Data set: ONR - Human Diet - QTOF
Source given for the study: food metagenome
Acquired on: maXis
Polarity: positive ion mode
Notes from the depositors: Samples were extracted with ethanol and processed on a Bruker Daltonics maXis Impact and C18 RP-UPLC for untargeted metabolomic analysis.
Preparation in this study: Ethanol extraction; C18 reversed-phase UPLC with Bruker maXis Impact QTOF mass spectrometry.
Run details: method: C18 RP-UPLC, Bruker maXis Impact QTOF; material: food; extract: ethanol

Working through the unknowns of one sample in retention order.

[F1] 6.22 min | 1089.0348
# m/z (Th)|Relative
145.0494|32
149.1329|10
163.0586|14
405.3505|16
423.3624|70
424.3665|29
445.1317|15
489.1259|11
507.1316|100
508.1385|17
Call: By mass alone: 149.1329 C11H17+.

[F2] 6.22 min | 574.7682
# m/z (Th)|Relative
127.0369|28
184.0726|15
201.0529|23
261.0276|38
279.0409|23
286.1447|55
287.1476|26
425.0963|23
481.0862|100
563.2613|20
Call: Unknown.

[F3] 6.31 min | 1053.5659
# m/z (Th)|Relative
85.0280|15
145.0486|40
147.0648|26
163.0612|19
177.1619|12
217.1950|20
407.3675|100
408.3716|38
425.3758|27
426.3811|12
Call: [M+H-2H2O]+ of C54H88O22; a weak lead is CC1OC(OC2C(OC3C(OC4CCC5(C)C(CCC6(C)C5CC=C5C7CC(C)(C)CC(O)C7(C)CCC56C)C4(C)C)OC(C(=O)O)C(O)C3O)OC(CO)C(O)C2OC2OC(CO)C(O)C(O)C2O)C(O)C(O)C1O or something close to it.
Annotated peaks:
m/z 85.0280 C4H5O2+
m/z 145.0486 C6H9O4+
m/z 147.0648 C6H11O4+
m/z 177.1619 C13H21+
m/z 217.1950 C16H25+
m/z 407.3675 C30H47+
m/z 425.3758 C30H49O+
Candidates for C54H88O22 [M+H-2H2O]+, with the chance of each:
8% CC1OC(OC2C(OC3C(OC4CCC5(C)C(CCC6(C)C5CC=C5C7CC(C)(C)CC(O)C7(C)CCC56C)C4(C)C)OC(C(=O)O)C(O)C3O)OC(CO)C(O)C2OC2OC(CO)C(O)C(O)C2O)C(O)C(O)C1O
5% CC1OC(OC2C(OC3C(OC4CCC5(C)C(CCC6(C)C5CC=C5C7CC(C)(C)CC(OC8OC(CO)C(O)C(O)C8O)C7(C)CCC56C)C4(C)C)OC(C(=O)O)C(O)C3O)OC(CO)C(O)C2O)C(O)C(O)C1O
87% none of these
